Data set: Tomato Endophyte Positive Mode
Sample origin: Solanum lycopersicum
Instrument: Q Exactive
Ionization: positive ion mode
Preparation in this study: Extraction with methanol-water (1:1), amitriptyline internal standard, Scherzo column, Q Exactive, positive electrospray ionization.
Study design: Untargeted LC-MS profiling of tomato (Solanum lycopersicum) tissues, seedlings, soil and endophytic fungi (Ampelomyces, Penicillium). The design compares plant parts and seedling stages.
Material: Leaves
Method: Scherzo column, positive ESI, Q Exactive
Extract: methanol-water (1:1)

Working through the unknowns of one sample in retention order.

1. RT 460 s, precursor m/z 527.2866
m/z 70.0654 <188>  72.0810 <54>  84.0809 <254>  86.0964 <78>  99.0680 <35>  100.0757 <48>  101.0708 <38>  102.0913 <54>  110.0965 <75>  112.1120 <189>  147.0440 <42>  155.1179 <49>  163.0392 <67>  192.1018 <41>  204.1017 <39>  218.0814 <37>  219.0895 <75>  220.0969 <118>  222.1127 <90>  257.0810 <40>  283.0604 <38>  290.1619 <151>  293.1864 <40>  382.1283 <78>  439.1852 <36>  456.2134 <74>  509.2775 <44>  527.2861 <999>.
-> Tentative composition C28H39N4O6+.
Peak assignments: m/z 70.0654 C4H8N+ | m/z 72.0810 C4H10N+ | m/z 84.0809 C5H10N+ | m/z 86.0964 C5H12N+ | m/z 100.0757 C5H10NO+ | m/z 101.0708 C4H9N2O+ | m/z 102.0913 C5H12NO+ | m/z 110.0965 C7H12N+ | m/z 112.1120 C7H14N+ | m/z 147.0440 C9H7O2+ | m/z 155.1179 C8H15N2O+ | m/z 163.0392 C9H7O3+ | m/z 192.1018 C11H14NO2+ | m/z 204.1017 C12H14NO2+ | m/z 218.0814 C12H12NO3+ | m/z 219.0895 C12H13NO3+• | m/z 220.0969 C12H14NO3+ | m/z 222.1127 C12H16NO3+ | m/z 290.1619 C16H22N2O3+• | m/z 293.1864 C16H25N2O3+ | m/z 382.1283 C21H20NO6+ | m/z 439.1852 C24H27N2O6+ (loss of C4H12N2) | m/z 456.2134 C24H30N3O6+ (loss of C4H9N) | m/z 509.2775 C28H37N4O5+ (loss of H2O) | m/z 527.2861 C28H39N4O6+ (precursor)

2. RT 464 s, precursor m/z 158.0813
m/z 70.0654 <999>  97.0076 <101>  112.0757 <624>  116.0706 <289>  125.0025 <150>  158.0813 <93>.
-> [M+H]+ of C7H11NO3, probably N-acetylproline, CC(=O)N1CCCC1C(=O)O. Class: Carboxylic acids and derivatives.
Peak assignments: m/z 70.0654 C4H8N+ pyrrolinium (proline/pyrrolidine immonium) | m/z 112.0757 C6H10NO+ (loss of CH2O2) | m/z 116.0706 C5H10NO2+ (loss of C2H2O) | m/z 158.0813 C7H12NO3+ (precursor)
Ranked candidates for C7H11NO3 [M+H]+: N-acetylproline, CC(=O)N1CCCC1C(=O)O: 78% | 2-acetamidopent-4-enoic acid, C=CCC(NC(C)=O)C(=O)O: 3% | not listed: 19%

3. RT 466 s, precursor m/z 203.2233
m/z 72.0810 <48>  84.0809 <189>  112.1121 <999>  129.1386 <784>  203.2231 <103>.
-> Best structure, with high confidence: Spermine, NCCCNCCCCNCCCN (C10H26N4, [M+H]+).

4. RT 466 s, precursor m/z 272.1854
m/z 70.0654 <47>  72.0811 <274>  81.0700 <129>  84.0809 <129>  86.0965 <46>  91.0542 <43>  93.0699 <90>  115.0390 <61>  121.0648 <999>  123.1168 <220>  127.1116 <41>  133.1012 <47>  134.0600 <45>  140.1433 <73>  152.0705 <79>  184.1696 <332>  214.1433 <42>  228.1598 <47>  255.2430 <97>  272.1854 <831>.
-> Composition C14H26NO4+; not identified further. This scan alone may not settle the call.
Peak assignments: m/z 70.0654 C4H8N+ | m/z 72.0811 C4H10N+ | m/z 81.0700 C6H9+ | m/z 84.0809 C5H10N+ | m/z 86.0965 C5H12N+ | m/z 91.0542 C7H7+ | m/z 93.0699 C7H9+ | m/z 115.0390 C5H7O3+ | m/z 121.0648 C8H9O+ | m/z 123.1168 C9H15+ | m/z 127.1116 C8H15O+ | m/z 133.1012 C10H13+ | m/z 134.0600 C8H8NO+ | m/z 140.1433 C9H18N+ | m/z 184.1696 C11H22NO+ (loss of C3H4O3) | m/z 214.1433 C11H20NO3+ (loss of C3H6O) | m/z 228.1598 C12H22NO3+ (loss of C2H4O) | m/z 272.1854 C14H26NO4+ (precursor)
Ranked candidates for C14H25NO4 [M+H]+: CC1(C)CC(OC(=O)CCCC(=O)O)CC(C)(C)N1: 23% | COC(=O)CCC(=O)OC1CC(C)(C)NC(C)(C)C1: 16% | CC(CC(=O)OC1CC(C)(C)NC(C)(C)C1)C(=O)O: 4% | not listed: 57%

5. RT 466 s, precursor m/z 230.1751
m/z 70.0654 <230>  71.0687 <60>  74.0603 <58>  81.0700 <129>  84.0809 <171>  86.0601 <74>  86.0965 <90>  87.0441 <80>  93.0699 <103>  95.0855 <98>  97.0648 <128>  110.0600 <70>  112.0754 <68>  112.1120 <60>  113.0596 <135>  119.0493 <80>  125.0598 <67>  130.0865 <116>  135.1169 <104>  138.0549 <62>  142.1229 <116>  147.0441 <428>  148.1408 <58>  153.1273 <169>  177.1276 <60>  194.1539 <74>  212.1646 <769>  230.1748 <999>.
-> Tentative composition C12H24NO3+.
Peak assignments: m/z 70.0654 C4H8N+ | m/z 74.0603 C3H8NO+ | m/z 81.0700 C6H9+ | m/z 84.0809 C5H10N+ | m/z 86.0601 C4H8NO+ | m/z 86.0965 C5H12N+ | m/z 87.0441 C4H7O2+ | m/z 93.0699 C7H9+ | m/z 95.0855 C7H11+ | m/z 97.0648 C6H9O+ | m/z 110.0600 C6H8NO+ | m/z 112.0754 C6H10NO+ | m/z 112.1120 C7H14N+ | m/z 113.0596 C6H9O2+ | m/z 119.0493 C8H7O+ | m/z 125.0598 C7H9O2+ | m/z 130.0865 C6H12NO2+ | m/z 135.1169 C10H15+ (loss of C2H9NO3) | m/z 142.1229 C8H16NO+ (loss of C4H8O2) | m/z 153.1273 C10H17O+ (loss of C2H7NO2) | m/z 177.1276 C12H17O+ (loss of 2 H2O + NH3) | m/z 194.1539 C12H20NO+ (loss of 2 H2O) | m/z 212.1646 C12H22NO2+ (loss of H2O) | m/z 230.1748 C12H24NO3+ (precursor)

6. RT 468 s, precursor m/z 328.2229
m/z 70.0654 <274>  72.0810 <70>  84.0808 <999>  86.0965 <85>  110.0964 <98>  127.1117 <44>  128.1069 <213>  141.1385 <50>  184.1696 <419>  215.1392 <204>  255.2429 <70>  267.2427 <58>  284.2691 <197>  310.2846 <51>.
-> C16H30N3O4+; most likely C16H29N3O4 as [M+H]+. No structure assigned.
Peak assignments: m/z 70.0654 C4H8N+ | m/z 72.0810 C4H10N+ | m/z 84.0808 C5H10N+ | m/z 86.0965 C5H12N+ | m/z 110.0964 C7H12N+ | m/z 127.1117 C8H15O+ | m/z 128.1069 C7H14NO+ | m/z 141.1385 C8H17N2+ | m/z 184.1696 C11H22NO+ | m/z 215.1392 C10H19N2O3+

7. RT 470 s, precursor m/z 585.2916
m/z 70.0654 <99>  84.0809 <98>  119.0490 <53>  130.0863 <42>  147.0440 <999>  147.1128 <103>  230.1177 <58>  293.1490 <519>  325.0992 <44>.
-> C30H41N4O8+; most likely C15H20N2O4 as [2M+H]+. No structure assigned. This ion alone may not settle the call.
Peak assignments: m/z 70.0654 C4H8N+ | m/z 84.0809 C5H10N+ | m/z 119.0490 C8H7O+ | m/z 130.0863 C6H12NO2+ | m/z 147.0440 C9H7O2+ | m/z 147.1128 C6H15N2O2+ | m/z 230.1177 C14H16NO2+ | m/z 293.1490 C15H21N2O4+

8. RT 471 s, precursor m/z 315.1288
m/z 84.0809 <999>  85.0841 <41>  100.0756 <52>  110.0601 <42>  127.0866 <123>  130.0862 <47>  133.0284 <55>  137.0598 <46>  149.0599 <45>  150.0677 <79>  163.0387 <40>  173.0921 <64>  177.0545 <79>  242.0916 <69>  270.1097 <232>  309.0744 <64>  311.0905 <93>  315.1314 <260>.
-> Low-mass fragments fit 173.0921 C7H13N2O3+, 127.0866 C6H11N2O+, 100.0756 C5H10NO+, 84.0809 C5H10N+. Ranked ion formulas (unconfirmed): C12H19N4O6+, score 0.14.

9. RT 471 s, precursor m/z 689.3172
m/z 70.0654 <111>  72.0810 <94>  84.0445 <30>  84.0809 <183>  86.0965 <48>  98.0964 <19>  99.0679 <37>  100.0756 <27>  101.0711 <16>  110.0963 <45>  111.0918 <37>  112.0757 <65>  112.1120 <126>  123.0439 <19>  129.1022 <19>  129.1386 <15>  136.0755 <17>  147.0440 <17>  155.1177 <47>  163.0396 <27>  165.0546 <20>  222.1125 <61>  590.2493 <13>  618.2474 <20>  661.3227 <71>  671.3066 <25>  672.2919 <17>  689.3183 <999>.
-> Neutral losses: H2O to 671.3066, CO to 661.3227. Low-mass fragments fit 155.1177 C8H15N2O+, 136.0755 C8H10NO+, 129.1386 C7H17N2+, 129.1022 C6H13N2O+, 123.0439 C7H7O2+, 112.1120 C7H14N+, 112.0757 C6H10NO+, 111.0918 C6H11N2+, 110.0963 C7H12N+, 101.0711 C4H9N2O+, 100.0756 C5H10NO+, 98.0964 C6H12N+, 86.0965 C5H12N+, 84.0809 C5H10N+, 84.0445 C4H6NO+, 72.0810 C4H10N+, 70.0654 C4H8N+. Ranked ion formulas (unconfirmed): C37H45N4O9+, score 0.38.

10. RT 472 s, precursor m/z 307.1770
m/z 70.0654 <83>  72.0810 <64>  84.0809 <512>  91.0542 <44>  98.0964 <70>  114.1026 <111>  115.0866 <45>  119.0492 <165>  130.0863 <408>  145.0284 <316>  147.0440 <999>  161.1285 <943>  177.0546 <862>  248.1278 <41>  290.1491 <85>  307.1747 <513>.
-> Tentatively Feruloyl agmatine, COc1cc(C=CC(=O)NCCCCNC(=N)N)ccc1O (C15H22N4O3, [M+H]+).
Peak assignments: m/z 70.0654 C4H8N+ | m/z 72.0810 C4H10N+ | m/z 84.0809 C5H10N+ | m/z 91.0542 C7H7+ | m/z 98.0964 C6H12N+ | m/z 114.1026 C5H12N3+ | m/z 115.0866 C5H11N2O+ | m/z 119.0492 C8H7O+ | m/z 130.0863 C6H12NO2+ | m/z 145.0284 C9H5O2+ | m/z 147.0440 C9H7O2+ | m/z 161.1285 C7H17N2O2+ | m/z 177.0546 C10H9O3+ | m/z 248.1278 C14H18NO3+ (loss of CH5N3) | m/z 290.1491 C15H20N3O3+ (loss of NH3) | m/z 307.1747 C15H23N4O3+ (precursor)
Ranked candidates for C15H22N4O3 [M+H]+: Feruloyl agmatine, COc1cc(C=CC(=O)NCCCCNC(=N)N)ccc1O: 67% | COc1cc(C=CC(=O)NC(N)=NCCCCN)ccc1O: 6% | not listed: 27%

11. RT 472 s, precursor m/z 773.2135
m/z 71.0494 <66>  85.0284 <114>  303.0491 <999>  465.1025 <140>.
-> C33H41O21+; most likely C33H40O21 as [M+H]+. No structure assigned. Class: Flavonoids.
Peak assignments: m/z 71.0494 C4H7O+ | m/z 85.0284 C4H5O2+ | m/z 303.0491 C15H11O7+ | m/z 465.1025 C21H21O12+
Ranked candidates for C33H40O21 [M+H]+: CC1OC(OC2C(Oc3c(-c4ccc(O)c(O)c4)oc4cc(OC5OC(CO)C(O)C(O)C5O)cc(O)c4c3=O)OC(CO)C(O)C2O)C(O)C(O)C1O: 8% | CC1OC(OCC2OC(Oc3c(-c4ccc(O)cc4)oc4cc(O)c(OC5OC(CO)C(O)C(O)C5O)c(O)c4c3=O)C(O)C(O)C2O)C(O)C(O)C1O: 4% | CC1OC(OCC2OC(Oc3cc(O)c4c(=O)c(OC5OC(CO)C(O)C(O)C5O)c(-c5ccc(O)c(O)c5)oc4c3)C(O)C(O)C2O)C(O)C(O)C1O: 3% | not listed: 85%

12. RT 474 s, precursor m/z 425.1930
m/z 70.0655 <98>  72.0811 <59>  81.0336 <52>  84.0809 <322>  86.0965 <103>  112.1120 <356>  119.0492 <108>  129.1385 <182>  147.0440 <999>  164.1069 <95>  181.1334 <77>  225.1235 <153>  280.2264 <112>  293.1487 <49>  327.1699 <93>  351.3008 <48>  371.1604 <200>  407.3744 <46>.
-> Tentative composition C20H29N2O8+. This scan alone may not settle the call.
Peak assignments: m/z 70.0655 C4H8N+ | m/z 72.0811 C4H10N+ | m/z 81.0336 C5H5O+ | m/z 84.0809 C5H10N+ | m/z 86.0965 C5H12N+ | m/z 112.1120 C7H14N+ | m/z 119.0492 C8H7O+ | m/z 129.1385 C7H17N2+ | m/z 147.0440 C9H7O2+ | m/z 164.1069 C10H14NO+ | m/z 181.1334 C10H17N2O+ | m/z 225.1235 C11H17N2O3+ | m/z 293.1487 C15H21N2O4+ | m/z 327.1699 C19H23N2O3+ (loss of CH6O5) | m/z 371.1604 C20H23N2O5+ (loss of 3 H2O)

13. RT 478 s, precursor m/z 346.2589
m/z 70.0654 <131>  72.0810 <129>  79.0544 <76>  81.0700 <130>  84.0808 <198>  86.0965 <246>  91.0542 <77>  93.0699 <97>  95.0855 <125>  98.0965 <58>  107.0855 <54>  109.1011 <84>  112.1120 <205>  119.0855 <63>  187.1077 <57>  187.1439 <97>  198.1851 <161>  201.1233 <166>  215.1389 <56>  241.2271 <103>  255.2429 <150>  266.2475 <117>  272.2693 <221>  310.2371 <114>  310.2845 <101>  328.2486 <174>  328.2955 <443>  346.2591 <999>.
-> Tentative composition C18H36NO5+.
Peak assignments: m/z 70.0654 C4H8N+ | m/z 72.0810 C4H10N+ | m/z 79.0544 C6H7+ | m/z 81.0700 C6H9+ | m/z 84.0808 C5H10N+ | m/z 86.0965 C5H12N+ | m/z 91.0542 C7H7+ | m/z 93.0699 C7H9+ | m/z 95.0855 C7H11+ | m/z 98.0965 C6H12N+ | m/z 107.0855 C8H11+ | m/z 109.1011 C8H13+ | m/z 112.1120 C7H14N+ | m/z 119.0855 C9H11+ | m/z 198.1851 C12H24NO+ | m/z 266.2475 C17H32NO+ (loss of CH4O4) | m/z 310.2371 C18H32NO3+ (loss of 2 H2O) | m/z 328.2486 C18H34NO4+ (loss of H2O) | m/z 346.2591 C18H36NO5+ (precursor)

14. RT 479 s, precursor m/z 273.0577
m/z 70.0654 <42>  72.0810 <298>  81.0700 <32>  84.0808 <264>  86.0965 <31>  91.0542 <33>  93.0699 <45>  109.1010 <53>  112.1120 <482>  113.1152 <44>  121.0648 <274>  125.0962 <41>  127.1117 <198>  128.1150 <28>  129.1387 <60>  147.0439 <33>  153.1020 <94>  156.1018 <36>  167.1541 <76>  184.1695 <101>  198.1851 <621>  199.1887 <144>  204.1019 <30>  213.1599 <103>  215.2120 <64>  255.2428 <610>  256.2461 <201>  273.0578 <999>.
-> Low-mass fragments fit 121.0648 C8H9O+, 93.0699 C7H9+, 91.0542 C7H7+, 72.0810 C4H10N+, 70.0654 C4H8N+.

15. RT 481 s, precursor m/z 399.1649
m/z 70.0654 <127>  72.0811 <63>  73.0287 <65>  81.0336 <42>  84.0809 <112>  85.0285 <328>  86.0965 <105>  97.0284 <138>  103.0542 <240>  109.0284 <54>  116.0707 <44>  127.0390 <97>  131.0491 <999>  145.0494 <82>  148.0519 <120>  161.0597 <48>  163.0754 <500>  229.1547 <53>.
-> Low-mass fragments fit 127.0390 C6H7O3+, 109.0284 C6H5O2+, 103.0542 C8H7+, 97.0284 C5H5O2+, 86.0965 C5H12N+, 85.0285 C4H5O2+, 84.0809 C5H10N+, 73.0287 C3H5O2+, 72.0811 C4H10N+, 70.0654 C4H8N+.

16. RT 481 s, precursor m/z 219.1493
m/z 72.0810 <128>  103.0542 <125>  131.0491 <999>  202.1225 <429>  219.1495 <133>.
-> Tentatively Cinnamoyl putrescin, NCCCCNC(=O)C=Cc1ccccc1 (C13H18N2O, [M+H]+). Class: Cinnamic acids and derivatives.
Peak assignments: m/z 72.0810 C4H10N+ | m/z 103.0542 C8H7+ | m/z 131.0491 C9H7O+ (loss of C4H12N2) | m/z 202.1225 C13H16NO+ (loss of NH3) | m/z 219.1495 C13H19N2O+ (precursor)
Ranked candidates for C13H18N2O [M+H]+: Cinnamoyl putrescin, NCCCCNC(=O)C=Cc1ccccc1: 67% | not listed: 33%

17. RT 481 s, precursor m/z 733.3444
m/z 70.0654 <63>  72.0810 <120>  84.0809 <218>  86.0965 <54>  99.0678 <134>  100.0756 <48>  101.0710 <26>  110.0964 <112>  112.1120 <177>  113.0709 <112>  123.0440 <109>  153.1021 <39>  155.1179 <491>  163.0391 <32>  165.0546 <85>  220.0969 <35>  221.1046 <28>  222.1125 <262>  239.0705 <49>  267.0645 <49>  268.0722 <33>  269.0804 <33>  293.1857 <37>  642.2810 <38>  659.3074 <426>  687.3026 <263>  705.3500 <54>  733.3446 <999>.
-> Neutral losses: CO to 705.3500, C2H6O to 687.3026. Low-mass fragments fit 155.1179 C8H15N2O+, 153.1021 C8H13N2O+, 123.0440 C7H7O2+, 113.0709 C5H9N2O+, 112.1120 C7H14N+, 110.0964 C7H12N+, 101.0710 C4H9N2O+, 100.0756 C5H10NO+, 86.0965 C5H12N+, 84.0809 C5H10N+, 72.0810 C4H10N+, 70.0654 C4H8N+.

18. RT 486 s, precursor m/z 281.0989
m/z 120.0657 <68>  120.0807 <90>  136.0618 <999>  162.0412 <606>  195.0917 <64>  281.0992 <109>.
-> Tentatively 3-hydroxy-2-(7H-purin-6-ylcarbamoylamino)butanoic acid, CC(O)C(NC(=O)Nc1ncnc2nc[nH]c12)C(=O)O (C10H12N6O4, [M+H]+).
Peak assignments: m/z 120.0657 C4H10NO3+ | m/z 136.0618 C5H6N5+ | m/z 162.0412 C6H4N5O+ | m/z 281.0992 C10H13N6O4+ (precursor)
Ranked candidates for C10H12N6O4 [M+H]+: 3-hydroxy-2-(7H-purin-6-ylcarbamoylamino)butanoic acid, CC(O)C(NC(=O)Nc1ncnc2nc[nH]c12)C(=O)O: 65% | not listed: 35%

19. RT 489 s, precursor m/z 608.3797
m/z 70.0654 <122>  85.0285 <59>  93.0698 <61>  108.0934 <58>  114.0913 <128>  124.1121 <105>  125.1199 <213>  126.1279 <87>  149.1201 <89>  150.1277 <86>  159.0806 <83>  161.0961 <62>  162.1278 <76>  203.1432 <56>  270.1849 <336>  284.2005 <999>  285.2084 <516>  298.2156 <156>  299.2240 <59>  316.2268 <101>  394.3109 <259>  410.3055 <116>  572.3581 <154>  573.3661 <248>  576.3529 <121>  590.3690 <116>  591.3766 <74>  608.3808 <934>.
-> Tentative composition C33H54NO9+. This scan alone may not settle the call.
Peak assignments: m/z 70.0654 C4H8N+ | m/z 85.0285 C4H5O2+ | m/z 93.0698 C7H9+ | m/z 114.0913 C6H12NO+ | m/z 124.1121 C8H14N+ | m/z 126.1279 C8H16N+ | m/z 150.1277 C10H16N+ | m/z 159.0806 C11H11O+ | m/z 161.0961 C11H13O+ | m/z 162.1278 C11H16N+ | m/z 203.1432 C14H19O+ | m/z 270.1849 C18H24NO+ | m/z 284.2005 C19H26NO+ | m/z 285.2084 C19H27NO+• | m/z 298.2156 C20H28NO+ | m/z 316.2268 C20H30NO2+ | m/z 394.3109 C27H40NO+ | m/z 410.3055 C27H40NO2+ | m/z 572.3581 C33H50NO7+ (loss of 2 H2O) | m/z 573.3661 C33H51NO7+• | m/z 576.3529 C32H50NO8+ (loss of CH4O) | m/z 590.3690 C33H52NO8+ (loss of H2O) | m/z 608.3808 C33H54NO9+ (precursor)
